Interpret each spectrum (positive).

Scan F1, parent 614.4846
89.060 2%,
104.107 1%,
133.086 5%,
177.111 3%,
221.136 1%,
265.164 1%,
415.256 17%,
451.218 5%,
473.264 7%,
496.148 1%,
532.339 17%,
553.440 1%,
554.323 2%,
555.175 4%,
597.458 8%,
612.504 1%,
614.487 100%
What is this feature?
C31H68NO10+; most likely C31H64O10 as [M+NH4]+. No structure assigned. Elutes at 124 s.

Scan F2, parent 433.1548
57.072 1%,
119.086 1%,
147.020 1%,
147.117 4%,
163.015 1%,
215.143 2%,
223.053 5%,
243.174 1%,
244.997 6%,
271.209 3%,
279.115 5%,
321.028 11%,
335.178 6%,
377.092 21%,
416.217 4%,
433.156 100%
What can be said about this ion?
Mass differences fit C4H8 to 377.092, H3PO4 to 335.178. By mass alone: 147.117 C11H15+, 119.086 C9H11+. Formula candidates: C19H31O7P2+, score 0.13. Elutes at 123 s.

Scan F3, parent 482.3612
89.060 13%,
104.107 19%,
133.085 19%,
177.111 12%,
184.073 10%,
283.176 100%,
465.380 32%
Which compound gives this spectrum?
Tentative composition C24H53NO6P+. Elutes at 118 s.

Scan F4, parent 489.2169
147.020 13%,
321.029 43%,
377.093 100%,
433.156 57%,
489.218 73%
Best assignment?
Tentative composition C23H39O7P2+. This ion alone may not settle the call. Confidence 0.79. Elutes at 125 s.
Fragment ions: 489.218: C23H39O7P2+ (precursor) | 433.156: C19H31O7P2+ loss of C4H8 | 377.093: C15H23O7P2+ | 321.029: C11H15O7P2+ | 147.020: C5H8O3P+

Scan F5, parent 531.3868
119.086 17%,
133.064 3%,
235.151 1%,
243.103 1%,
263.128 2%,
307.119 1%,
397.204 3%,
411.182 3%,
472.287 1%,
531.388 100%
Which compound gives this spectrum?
C27H56NaO8+; most likely C27H56O8 as [M+Na]+. No structure assigned. This ion alone may not settle the call. Confidence 0.82. Elutes at 123 s.
Fragment ions: 531.388: C27H56NaO8+ (precursor) | 133.064: C9H9O+ | 119.086: C9H11+

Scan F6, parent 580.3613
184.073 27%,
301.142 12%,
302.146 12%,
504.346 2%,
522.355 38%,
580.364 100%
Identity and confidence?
Formula candidates: C28H55NO9P+, score 0.53; C30H50N3O8+, score 0.17. If right, neutral C28H54NO9P, [M+H]+. Under C28H55NO9P+: fragments: 522.355 C26H53NO7P+, 504.346 C26H51NO6P+, 184.073 C5H15NO4P+. Elutes at 119 s.

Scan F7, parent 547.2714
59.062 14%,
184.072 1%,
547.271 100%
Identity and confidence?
Tentative composition C25H45N2O7P2+. This ion alone may not settle the call. Elutes at 123 s.

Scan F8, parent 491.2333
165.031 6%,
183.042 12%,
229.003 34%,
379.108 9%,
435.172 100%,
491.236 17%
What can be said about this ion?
Tentative composition C23H41O7P2+. Confidence 0.59. Elutes at 121 s.
Fragment ions: 491.236: C23H41O7P2+ (precursor) | 435.172: C19H33O7P2+ loss of C4H8 | 379.108: C15H25O7P2+ | 229.003: C5H11O6P2+ | 165.031: C5H10O4P+

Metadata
Organism: Mus musculus
Treatment: high-fat diet plus streptozotocin
Strain: C57BL/6
Material: plasma
Time: 24 weeks of age
Title: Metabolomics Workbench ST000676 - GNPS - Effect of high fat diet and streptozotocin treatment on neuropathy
